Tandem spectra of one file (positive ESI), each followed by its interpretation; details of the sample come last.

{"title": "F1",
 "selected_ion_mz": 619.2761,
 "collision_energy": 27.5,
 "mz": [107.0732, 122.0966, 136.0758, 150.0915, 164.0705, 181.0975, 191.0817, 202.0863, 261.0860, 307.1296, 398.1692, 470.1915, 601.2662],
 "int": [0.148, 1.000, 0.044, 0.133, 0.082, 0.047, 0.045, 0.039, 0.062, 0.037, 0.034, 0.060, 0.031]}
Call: C33H39N4O8+; most likely C33H38N4O8 as [M+H]+. No structure assigned.
Fragment ions: m/z 107.0732 C7H9N+•; m/z 122.0966 C8H12N+; m/z 136.0758 C8H10NO+; m/z 150.0915 C9H12NO+; m/z 164.0705 C9H10NO2+; m/z 181.0975 C9H13N2O2+; m/z 191.0817 C10H11N2O2+

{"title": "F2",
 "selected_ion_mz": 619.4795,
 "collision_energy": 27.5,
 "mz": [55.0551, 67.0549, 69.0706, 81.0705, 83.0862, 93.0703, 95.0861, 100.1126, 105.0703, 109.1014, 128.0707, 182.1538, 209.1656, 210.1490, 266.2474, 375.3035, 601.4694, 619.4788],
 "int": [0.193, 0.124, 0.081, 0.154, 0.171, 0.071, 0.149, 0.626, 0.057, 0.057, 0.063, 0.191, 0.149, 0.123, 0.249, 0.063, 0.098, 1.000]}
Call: Precursor loses H2O to 601.4694. Fragments with one fitting formula: 128.0707 C6H10NO2+, 109.1014 C8H13+, 105.0703 C8H9+, 100.1126 C6H14N+, 95.0861 C7H11+, 93.0703 C7H9+, 83.0862 C6H11+, 81.0705 C6H9+, 69.0706 C5H9+, 67.0549 C5H7+.

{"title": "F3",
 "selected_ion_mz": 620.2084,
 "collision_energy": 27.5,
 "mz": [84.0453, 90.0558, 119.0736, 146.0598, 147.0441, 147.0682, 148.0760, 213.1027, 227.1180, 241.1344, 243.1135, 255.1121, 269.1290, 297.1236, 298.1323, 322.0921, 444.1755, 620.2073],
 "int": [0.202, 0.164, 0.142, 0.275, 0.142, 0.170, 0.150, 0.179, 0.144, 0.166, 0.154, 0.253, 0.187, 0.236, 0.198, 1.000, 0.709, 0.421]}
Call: No confident match or formula.

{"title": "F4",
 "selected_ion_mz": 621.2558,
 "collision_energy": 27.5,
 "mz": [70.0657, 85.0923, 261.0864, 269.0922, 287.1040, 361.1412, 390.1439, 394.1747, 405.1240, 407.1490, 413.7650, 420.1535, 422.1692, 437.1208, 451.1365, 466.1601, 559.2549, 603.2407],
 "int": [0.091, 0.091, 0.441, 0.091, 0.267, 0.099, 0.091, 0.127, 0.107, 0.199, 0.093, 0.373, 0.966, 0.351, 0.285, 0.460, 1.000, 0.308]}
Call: Fragments with one fitting formula: 70.0657 C4H8N+.

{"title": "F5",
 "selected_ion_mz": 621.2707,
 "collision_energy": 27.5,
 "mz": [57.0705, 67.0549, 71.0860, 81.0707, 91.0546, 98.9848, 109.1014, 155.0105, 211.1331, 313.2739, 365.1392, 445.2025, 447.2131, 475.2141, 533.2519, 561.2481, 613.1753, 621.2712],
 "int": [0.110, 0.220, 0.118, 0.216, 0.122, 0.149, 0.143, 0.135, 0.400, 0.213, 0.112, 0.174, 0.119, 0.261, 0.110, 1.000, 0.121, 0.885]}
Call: Precursor loses C6H10O4 to 475.2141. Fragments with one fitting formula: 109.1014 C8H13+, 91.0546 C7H7+, 71.0860 C5H11+, 67.0549 C5H7+, 57.0705 C4H9+.

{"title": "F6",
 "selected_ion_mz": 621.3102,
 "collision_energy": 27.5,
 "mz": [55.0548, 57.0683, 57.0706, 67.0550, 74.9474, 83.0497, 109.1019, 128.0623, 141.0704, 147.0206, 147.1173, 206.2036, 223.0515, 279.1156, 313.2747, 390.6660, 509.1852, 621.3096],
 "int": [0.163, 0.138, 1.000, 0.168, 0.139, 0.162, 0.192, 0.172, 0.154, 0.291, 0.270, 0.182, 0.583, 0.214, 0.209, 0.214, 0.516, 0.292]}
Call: Best ion formula, uncertain: C33H51O7P2+.
Fragment ions: m/z 55.0548 C4H7+; m/z 57.0706 C4H9+; m/z 67.0550 C5H7+; m/z 83.0497 C5H7O+; m/z 109.1019 C8H13+; m/z 128.0623 C10H8+•; m/z 141.0704 C11H9+; m/z 147.0206 C5H8O3P+; m/z 147.1173 C11H15+; m/z 223.0515 C11H12O3P+; m/z 279.1156 C15H20O3P+; m/z 313.2747 C19H37O3+; m/z 509.1852 C25H35O7P2+; m/z 621.3096 C33H51O7P2+ (precursor)

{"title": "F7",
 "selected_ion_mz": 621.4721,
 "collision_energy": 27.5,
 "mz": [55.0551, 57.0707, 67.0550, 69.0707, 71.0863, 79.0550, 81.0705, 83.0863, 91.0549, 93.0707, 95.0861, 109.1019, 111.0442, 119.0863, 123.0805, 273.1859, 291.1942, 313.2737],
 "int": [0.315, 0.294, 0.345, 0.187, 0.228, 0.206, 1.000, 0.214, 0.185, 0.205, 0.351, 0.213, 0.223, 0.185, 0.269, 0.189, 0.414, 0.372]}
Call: [M+H-H2O]+ of C37H66O8; a weak lead is CCCCCCCCCCCCCCCC(=O)OCC(CO)OC(=O)CC=CCC1C(O)CC(O)C1C=CC(O)CCCCC or something close to it.
Chance of each structure for C37H66O8 [M+H-H2O]+: CCCCCCCCCCCCCCCC(=O)OCC(CO)OC(=O)CC=CCC1C(O)CC(O)C1C=CC(O)CCCCC, p=10%; CCCCCCCCCCCCCCCC(=O)OC(CO)COC(=O)CC=CCC1C(O)CC(O)C1C=CC(O)CCCCC, p=7%; CCCCCCCCCCCCCCCC(=O)OCC(O)COC(=O)CC=CCC1C(O)CC(O)C1C=CC(O)CCCCC, p=6%; something else, p=77%
Fragment ions: m/z 55.0551 C4H7+; m/z 57.0707 C4H9+; m/z 67.0550 C5H7+; m/z 69.0707 C5H9+; m/z 71.0863 C5H11+; m/z 79.0550 C6H7+; m/z 81.0705 C6H9+; m/z 83.0863 C6H11+; m/z 91.0549 C7H7+; m/z 93.0707 C7H9+; m/z 95.0861 C7H11+; m/z 109.1019 C8H13+; m/z 111.0442 C6H7O2+; m/z 119.0863 C9H11+; m/z 123.0805 C8H11O+; m/z 273.1859 C18H25O2+; m/z 313.2737 C19H37O3+

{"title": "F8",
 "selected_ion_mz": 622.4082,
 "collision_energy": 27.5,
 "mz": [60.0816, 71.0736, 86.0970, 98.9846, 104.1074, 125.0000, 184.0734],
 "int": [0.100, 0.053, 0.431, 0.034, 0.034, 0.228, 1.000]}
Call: Likely the lipid PC 23:1;O (C31H60NO9P, [M+H]+).
Fragment ions: m/z 60.0816 C3H10N+; m/z 86.0970 C5H12N+; m/z 125.0000 C2H6O4P+; m/z 184.0734 C5H15NO4P+

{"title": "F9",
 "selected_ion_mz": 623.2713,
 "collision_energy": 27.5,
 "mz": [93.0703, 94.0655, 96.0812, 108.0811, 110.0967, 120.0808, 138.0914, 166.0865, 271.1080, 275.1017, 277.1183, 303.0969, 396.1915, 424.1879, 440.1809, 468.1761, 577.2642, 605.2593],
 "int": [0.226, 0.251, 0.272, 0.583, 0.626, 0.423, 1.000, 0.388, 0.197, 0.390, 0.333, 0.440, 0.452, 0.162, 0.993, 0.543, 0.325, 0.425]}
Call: Fragments with one fitting formula: 138.0914 C8H12NO+, 120.0808 C8H10N+, 110.0967 C7H12N+, 108.0811 C7H10N+, 96.0812 C6H10N+, 94.0655 C6H8N+, 93.0703 C7H9+. Possible markers: 120.0808 (phenylalanine immonium).

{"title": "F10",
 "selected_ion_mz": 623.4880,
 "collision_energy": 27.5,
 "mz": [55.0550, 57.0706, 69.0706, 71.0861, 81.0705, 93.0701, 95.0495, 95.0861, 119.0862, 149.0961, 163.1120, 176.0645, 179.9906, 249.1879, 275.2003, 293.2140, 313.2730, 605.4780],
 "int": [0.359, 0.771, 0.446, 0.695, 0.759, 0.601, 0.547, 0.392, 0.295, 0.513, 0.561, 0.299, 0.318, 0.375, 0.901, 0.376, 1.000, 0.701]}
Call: Composition C37H67O7+; not identified further.
Chance of each structure for C37H66O7 [M+H]+: Bullatacin, CCCCCCCCCCC(O)C1CCC(C2CCC(C(O)CCCCCCCCCCC(O)CC3=CC(C)OC3=O)O2)O1, p=15%; something else, p=85%
Fragment ions: m/z 55.0550 C4H7+; m/z 57.0706 C4H9+; m/z 69.0706 C5H9+; m/z 71.0861 C5H11+; m/z 81.0705 C6H9+; m/z 93.0701 C7H9+; m/z 95.0495 C6H7O+; m/z 95.0861 C7H11+; m/z 119.0862 C9H11+; m/z 149.0961 C10H13O+; m/z 163.1120 C11H15O+; m/z 275.2003 C18H27O2+; m/z 605.4780 C37H65O6+ loss of H2O

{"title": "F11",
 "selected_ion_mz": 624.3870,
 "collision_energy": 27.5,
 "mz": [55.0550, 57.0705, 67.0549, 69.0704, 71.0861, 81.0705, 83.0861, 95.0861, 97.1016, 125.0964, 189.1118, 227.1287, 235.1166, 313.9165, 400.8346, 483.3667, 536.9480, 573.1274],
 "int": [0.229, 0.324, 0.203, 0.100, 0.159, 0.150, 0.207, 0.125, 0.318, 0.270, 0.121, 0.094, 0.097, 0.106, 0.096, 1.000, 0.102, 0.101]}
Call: Composition C30H59NO10P+; not identified further. Likely class: Glycerophospholipids.
Fragment ions: m/z 55.0550 C4H7+; m/z 57.0705 C4H9+; m/z 67.0549 C5H7+; m/z 69.0704 C5H9+; m/z 71.0861 C5H11+; m/z 81.0705 C6H9+; m/z 83.0861 C6H11+; m/z 95.0861 C7H11+; m/z 97.1016 C7H13+; m/z 125.0964 C8H13O+; m/z 189.1118 C9H17O4+; m/z 227.1287 C12H19O4+

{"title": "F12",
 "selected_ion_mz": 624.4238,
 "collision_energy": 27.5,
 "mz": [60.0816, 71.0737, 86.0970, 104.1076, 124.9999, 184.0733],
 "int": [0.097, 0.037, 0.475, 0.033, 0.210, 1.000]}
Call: Fragments with one fitting formula: 86.0970 C5H12N+. Candidate ion formulas, none certain: C31H63NO9P+, score 0.45; C36H59NNaO6+, score 0.10.

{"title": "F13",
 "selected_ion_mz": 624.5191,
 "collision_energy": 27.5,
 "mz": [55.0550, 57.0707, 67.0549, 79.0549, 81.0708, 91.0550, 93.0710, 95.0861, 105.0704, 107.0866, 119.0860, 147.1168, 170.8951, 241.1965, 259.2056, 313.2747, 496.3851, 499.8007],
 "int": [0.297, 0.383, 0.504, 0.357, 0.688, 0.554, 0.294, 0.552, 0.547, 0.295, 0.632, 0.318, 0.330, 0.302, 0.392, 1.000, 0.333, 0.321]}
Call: Best ion formula, uncertain: C37H70NO6+.
Fragment ions: m/z 55.0550 C4H7+; m/z 57.0707 C4H9+; m/z 67.0549 C5H7+; m/z 79.0549 C6H7+; m/z 81.0708 C6H9+; m/z 91.0550 C7H7+; m/z 93.0710 C7H9+; m/z 95.0861 C7H11+; m/z 105.0704 C8H9+; m/z 107.0866 C8H11+; m/z 119.0860 C9H11+; m/z 147.1168 C11H15+; m/z 241.1965 C18H25+; m/z 259.2056 C18H27O+; m/z 313.2747 C19H37O3+

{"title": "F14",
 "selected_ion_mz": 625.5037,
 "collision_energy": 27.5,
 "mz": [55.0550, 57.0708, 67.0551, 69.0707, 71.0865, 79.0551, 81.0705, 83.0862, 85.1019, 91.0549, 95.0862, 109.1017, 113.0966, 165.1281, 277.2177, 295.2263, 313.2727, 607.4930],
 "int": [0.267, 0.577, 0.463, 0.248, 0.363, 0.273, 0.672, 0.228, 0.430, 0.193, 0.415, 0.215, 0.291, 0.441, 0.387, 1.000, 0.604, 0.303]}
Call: Best ion formula, uncertain: C37H69O7+.
Fragment ions: m/z 55.0550 C4H7+; m/z 57.0708 C4H9+; m/z 67.0551 C5H7+; m/z 69.0707 C5H9+; m/z 71.0865 C5H11+; m/z 79.0551 C6H7+; m/z 81.0705 C6H9+; m/z 83.0862 C6H11+; m/z 85.1019 C6H13+; m/z 91.0549 C7H7+; m/z 95.0862 C7H11+; m/z 109.1017 C8H13+; m/z 113.0966 C7H13O+; m/z 165.1281 C11H17O+; m/z 277.2177 C18H29O2+; m/z 607.4930 C37H67O6+ loss of H2O

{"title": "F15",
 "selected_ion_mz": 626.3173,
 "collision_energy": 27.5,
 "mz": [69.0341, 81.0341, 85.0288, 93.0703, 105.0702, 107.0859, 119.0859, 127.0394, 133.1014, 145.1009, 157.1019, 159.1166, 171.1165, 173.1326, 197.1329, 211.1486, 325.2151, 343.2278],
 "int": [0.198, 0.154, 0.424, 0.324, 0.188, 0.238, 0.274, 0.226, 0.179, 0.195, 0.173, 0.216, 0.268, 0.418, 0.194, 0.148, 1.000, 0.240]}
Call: Best ion formula, uncertain: C31H48NO12+.
Fragment ions: m/z 69.0341 C4H5O+; m/z 81.0341 C5H5O+; m/z 85.0288 C4H5O2+; m/z 93.0703 C7H9+; m/z 105.0702 C8H9+; m/z 107.0859 C8H11+; m/z 119.0859 C9H11+; m/z 127.0394 C6H7O3+; m/z 133.1014 C10H13+; m/z 145.1009 C11H13+; m/z 157.1019 C12H13+; m/z 159.1166 C12H15+; m/z 171.1165 C13H15+; m/z 173.1326 C13H17+; m/z 197.1329 C15H17+; m/z 211.1486 C16H19+; m/z 343.2278 C22H31O3+

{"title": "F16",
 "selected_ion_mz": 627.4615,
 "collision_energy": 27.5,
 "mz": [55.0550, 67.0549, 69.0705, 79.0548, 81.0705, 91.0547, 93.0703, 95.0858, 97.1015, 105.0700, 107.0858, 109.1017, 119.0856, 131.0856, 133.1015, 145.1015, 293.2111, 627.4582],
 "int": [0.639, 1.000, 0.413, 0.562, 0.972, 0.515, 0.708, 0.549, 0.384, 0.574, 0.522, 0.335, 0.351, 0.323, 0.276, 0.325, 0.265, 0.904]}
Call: Fragments with one fitting formula: 145.1015 C11H13+, 133.1015 C10H13+, 131.0856 C10H11+, 119.0856 C9H11+, 109.1017 C8H13+, 107.0858 C8H11+, 105.0700 C8H9+, 97.1015 C7H13+, 95.0858 C7H11+, 93.0703 C7H9+, 91.0547 C7H7+, 81.0705 C6H9+, 79.0548 C6H7+, 69.0705 C5H9+. Possible markers: 91.0547 (benzyl or tropylium).

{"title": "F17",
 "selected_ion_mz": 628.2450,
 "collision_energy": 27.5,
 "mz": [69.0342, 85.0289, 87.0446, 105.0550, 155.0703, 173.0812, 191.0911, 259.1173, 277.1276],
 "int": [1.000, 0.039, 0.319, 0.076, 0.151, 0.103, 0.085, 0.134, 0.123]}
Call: C25H42NO17+; most likely C25H38O17 as [M+NH4]+. No structure assigned.
Fragment ions: m/z 69.0342 C4H5O+; m/z 87.0446 C4H7O2+; m/z 105.0550 C4H9O3+; m/z 155.0703 C8H11O3+; m/z 173.0812 C8H13O4+; m/z 191.0911 C8H15O5+; m/z 259.1173 C12H19O6+

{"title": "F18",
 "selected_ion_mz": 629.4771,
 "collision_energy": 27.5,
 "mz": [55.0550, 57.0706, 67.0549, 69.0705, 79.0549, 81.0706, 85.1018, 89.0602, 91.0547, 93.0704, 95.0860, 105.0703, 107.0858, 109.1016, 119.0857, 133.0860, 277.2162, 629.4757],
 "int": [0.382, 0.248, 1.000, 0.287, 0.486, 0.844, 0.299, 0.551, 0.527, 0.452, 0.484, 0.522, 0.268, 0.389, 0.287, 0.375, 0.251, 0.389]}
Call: Best ion formula, uncertain: C39H65O6+.
Fragment ions: m/z 55.0550 C4H7+; m/z 57.0706 C4H9+; m/z 67.0549 C5H7+; m/z 69.0705 C5H9+; m/z 79.0549 C6H7+; m/z 81.0706 C6H9+; m/z 85.1018 C6H13+; m/z 91.0547 C7H7+; m/z 93.0704 C7H9+; m/z 95.0860 C7H11+; m/z 105.0703 C8H9+; m/z 107.0858 C8H11+; m/z 109.1016 C8H13+; m/z 119.0857 C9H11+; m/z 277.2162 C18H29O2+; m/z 629.4757 C39H65O6+ (precursor)

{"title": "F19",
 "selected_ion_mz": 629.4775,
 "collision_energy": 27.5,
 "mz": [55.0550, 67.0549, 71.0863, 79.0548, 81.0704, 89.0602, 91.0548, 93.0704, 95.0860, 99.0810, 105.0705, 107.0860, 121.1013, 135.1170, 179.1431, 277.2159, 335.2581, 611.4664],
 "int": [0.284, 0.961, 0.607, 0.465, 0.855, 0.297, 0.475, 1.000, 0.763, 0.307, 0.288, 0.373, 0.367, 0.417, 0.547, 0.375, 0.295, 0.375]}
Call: Best ion formula, uncertain: C39H65O6+.
Fragment ions: m/z 55.0550 C4H7+; m/z 67.0549 C5H7+; m/z 71.0863 C5H11+; m/z 79.0548 C6H7+; m/z 81.0704 C6H9+; m/z 91.0548 C7H7+; m/z 93.0704 C7H9+; m/z 95.0860 C7H11+; m/z 99.0810 C6H11O+; m/z 105.0705 C8H9+; m/z 107.0860 C8H11+; m/z 121.1013 C9H13+; m/z 135.1170 C10H15+; m/z 179.1431 C12H19O+; m/z 277.2159 C18H29O2+; m/z 335.2581 C21H35O3+; m/z 611.4664 C39H63O5+ loss of H2O

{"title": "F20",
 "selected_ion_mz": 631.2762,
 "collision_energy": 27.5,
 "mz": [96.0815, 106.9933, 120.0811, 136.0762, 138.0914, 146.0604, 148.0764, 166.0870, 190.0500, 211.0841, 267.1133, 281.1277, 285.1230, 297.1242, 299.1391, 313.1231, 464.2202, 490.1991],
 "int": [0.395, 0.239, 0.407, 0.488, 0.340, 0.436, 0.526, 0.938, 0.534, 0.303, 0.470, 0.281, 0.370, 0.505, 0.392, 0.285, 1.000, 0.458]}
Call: C34H39N4O8+; most likely C34H38N4O8 as [M+H]+. No structure assigned. Likely class: Tetrapyrroles and derivatives.
Chance of each structure for C34H38N4O8 [M+H]+: Brassica napus non-fluorescent chlorophyll catabolite 3, C=CC1=C(C)C(Cc2[nH]c(C3c4[nH]c(Cc5[nH]c(C=O)c(C)c5CCO)c(C)c4C(=O)C3C(=O)O)c(CCC(=O)O)c2C)NC1=O, p=44%; C=CC1=C(C)C(c2[nH]c(C3c4[nH]c(Cc5[nH]c(C=O)c(C)c5CCO)c(C)c4C(=O)C3C(=O)OC)c(CCC(=O)O)c2C)NC1=O, p=10%; something else, p=46%
Fragment ions: m/z 96.0815 C6H10N+; m/z 120.0811 C8H10N+; m/z 136.0762 C8H10NO+; m/z 138.0914 C8H12NO+; m/z 146.0604 C9H8NO+; m/z 148.0764 C9H10NO+; m/z 166.0870 C9H12NO2+; m/z 190.0500 C10H8NO3+; m/z 211.0841 C10H13NO4+•; m/z 267.1133 C16H15N2O2+; m/z 297.1242 C17H17N2O3+; m/z 299.1391 C17H19N2O3+; m/z 313.1231 C22H17O2+; m/z 490.1991 C27H28N3O6+

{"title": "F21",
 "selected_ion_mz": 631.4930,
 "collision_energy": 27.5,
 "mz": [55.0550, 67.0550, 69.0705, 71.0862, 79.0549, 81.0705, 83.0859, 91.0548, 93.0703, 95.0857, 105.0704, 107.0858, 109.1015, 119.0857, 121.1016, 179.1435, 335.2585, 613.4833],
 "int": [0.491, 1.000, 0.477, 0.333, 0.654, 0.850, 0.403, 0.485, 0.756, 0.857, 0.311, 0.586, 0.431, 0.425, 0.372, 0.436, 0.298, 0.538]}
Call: C39H67O6+; most likely C39H66O6 as [M+H]+. No structure assigned.
Fragment ions: m/z 55.0550 C4H7+; m/z 67.0550 C5H7+; m/z 69.0705 C5H9+; m/z 71.0862 C5H11+; m/z 79.0549 C6H7+; m/z 81.0705 C6H9+; m/z 83.0859 C6H11+; m/z 91.0548 C7H7+; m/z 93.0703 C7H9+; m/z 95.0857 C7H11+; m/z 105.0704 C8H9+; m/z 107.0858 C8H11+; m/z 109.1015 C8H13+; m/z 119.0857 C9H11+; m/z 121.1016 C9H13+; m/z 179.1435 C12H19O+; m/z 335.2585 C21H35O3+; m/z 613.4833 C39H65O5+ loss of H2O

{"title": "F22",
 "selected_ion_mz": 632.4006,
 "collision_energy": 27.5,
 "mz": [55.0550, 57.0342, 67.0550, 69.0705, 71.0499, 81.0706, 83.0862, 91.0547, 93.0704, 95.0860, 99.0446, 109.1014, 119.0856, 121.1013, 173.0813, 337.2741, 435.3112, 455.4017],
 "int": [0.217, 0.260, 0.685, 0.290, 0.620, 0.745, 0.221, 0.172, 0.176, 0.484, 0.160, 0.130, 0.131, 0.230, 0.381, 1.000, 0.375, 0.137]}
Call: Fragments with one fitting formula: 173.0813 C8H13O4+, 121.1013 C9H13+, 119.0856 C9H11+, 109.1014 C8H13+, 99.0446 C5H7O2+, 95.0860 C7H11+, 93.0704 C7H9+, 91.0547 C7H7+, 83.0862 C6H11+, 81.0706 C6H9+, 69.0705 C5H9+. Possible markers: 91.0547 (benzyl or tropylium).

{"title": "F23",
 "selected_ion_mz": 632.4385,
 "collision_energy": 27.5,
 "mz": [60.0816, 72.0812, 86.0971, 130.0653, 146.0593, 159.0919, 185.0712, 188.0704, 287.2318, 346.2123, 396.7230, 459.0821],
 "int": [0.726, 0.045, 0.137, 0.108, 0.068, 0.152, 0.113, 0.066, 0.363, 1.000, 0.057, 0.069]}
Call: Fragments with one fitting formula: 159.0919 C10H11N2+, 130.0653 C9H8N+, 86.0971 C5H12N+. Possible markers: 159.0919 (tryptophan immonium).

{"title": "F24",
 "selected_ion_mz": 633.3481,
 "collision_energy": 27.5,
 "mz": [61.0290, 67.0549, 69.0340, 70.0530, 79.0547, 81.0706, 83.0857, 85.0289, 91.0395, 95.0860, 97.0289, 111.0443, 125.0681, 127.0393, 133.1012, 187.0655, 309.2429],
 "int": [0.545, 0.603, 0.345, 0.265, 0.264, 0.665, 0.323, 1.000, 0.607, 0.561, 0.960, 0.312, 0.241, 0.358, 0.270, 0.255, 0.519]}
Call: Best ion formula, uncertain: C31H53O13+.
Fragment ions: m/z 61.0290 C2H5O2+; m/z 67.0549 C5H7+; m/z 69.0340 C4H5O+; m/z 79.0547 C6H7+; m/z 81.0706 C6H9+; m/z 83.0857 C6H11+; m/z 85.0289 C4H5O2+; m/z 91.0395 C3H7O3+; m/z 95.0860 C7H11+; m/z 97.0289 C5H5O2+; m/z 111.0443 C6H7O2+; m/z 127.0393 C6H7O3+; m/z 133.1012 C10H13+; m/z 309.2429 C19H33O3+

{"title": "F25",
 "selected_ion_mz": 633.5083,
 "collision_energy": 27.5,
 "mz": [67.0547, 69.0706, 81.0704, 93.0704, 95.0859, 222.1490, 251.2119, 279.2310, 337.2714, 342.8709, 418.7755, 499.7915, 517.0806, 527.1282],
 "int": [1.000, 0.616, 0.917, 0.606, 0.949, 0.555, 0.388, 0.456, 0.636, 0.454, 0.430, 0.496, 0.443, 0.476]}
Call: Best ion formula, uncertain: C39H69O6+.

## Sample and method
Study organism: Physcomitrium patens
Instrument: Q Exactive
Data set: Reference metabolome of Physcomitrium patens, several tissues, redundant spectra removed
